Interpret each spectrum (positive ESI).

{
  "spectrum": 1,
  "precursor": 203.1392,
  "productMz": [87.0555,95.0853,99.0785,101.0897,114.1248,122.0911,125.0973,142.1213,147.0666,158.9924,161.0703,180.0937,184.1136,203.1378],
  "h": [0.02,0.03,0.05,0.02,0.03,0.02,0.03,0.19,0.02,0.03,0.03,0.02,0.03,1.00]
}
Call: Tentative composition C9H19N2O3+. Retention 2.4 min.

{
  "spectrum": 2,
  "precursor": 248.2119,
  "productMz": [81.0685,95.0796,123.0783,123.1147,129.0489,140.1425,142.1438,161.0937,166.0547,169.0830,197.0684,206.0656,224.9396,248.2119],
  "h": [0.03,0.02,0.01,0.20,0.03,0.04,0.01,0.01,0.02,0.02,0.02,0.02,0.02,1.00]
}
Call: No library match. Tentative formulas, best first: C15H26N3+ 0.11. Low-mass fragments fit 140.1425 C9H18N+. Retention 3.0 min.

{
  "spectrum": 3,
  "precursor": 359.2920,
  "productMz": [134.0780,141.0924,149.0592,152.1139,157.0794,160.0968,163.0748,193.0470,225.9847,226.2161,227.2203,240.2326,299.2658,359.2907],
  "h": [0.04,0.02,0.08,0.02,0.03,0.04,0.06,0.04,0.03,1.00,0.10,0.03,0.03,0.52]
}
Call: Tentative composition C19H39N2O4+. Estimated probability 0.73. Retention 3.6 min.
Structure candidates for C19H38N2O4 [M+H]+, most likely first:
  CCCCCCCCCCCC(=O)NCCN(CCO)C(C)C(=O)O 0.14
  CCCCCCCCCCCC(=O)NCCN(CCO)CCC(=O)O 0.11
  none of these 0.75
Assigned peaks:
  149.0592 C9H9O2+
  160.0968 C7H14NO3+
  163.0748 C10H11O2+
  226.2161 C14H28NO+
  359.2907 precursor

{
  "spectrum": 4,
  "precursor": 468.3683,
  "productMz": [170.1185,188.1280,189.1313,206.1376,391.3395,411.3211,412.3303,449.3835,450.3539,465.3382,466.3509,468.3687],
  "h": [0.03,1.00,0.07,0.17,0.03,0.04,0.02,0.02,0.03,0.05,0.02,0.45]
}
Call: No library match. No formula scored well. Retention 5.3 min.

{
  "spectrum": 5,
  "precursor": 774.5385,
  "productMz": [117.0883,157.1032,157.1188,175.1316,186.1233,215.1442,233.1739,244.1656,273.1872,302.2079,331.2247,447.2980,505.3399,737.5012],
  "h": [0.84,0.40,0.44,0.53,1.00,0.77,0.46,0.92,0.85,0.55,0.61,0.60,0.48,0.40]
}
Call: Tentative composition C45H77NO7P+. This ion alone may not settle the call. Estimated probability 0.52. Retention 6.2 min.
Assigned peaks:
  175.1316 C9H19O3+
  215.1442 C15H19O+
  233.1739 C12H25O4+
  302.2079 C19H28NO2+
  331.2247 C21H31O3+
  447.2980 C27H44O3P+
  505.3399 C30H50O4P+

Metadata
Organism: Homo sapiens
Acquired on: maXis
Sample: material: skin; clinical group: healthy
Data set: DrugMetabolism
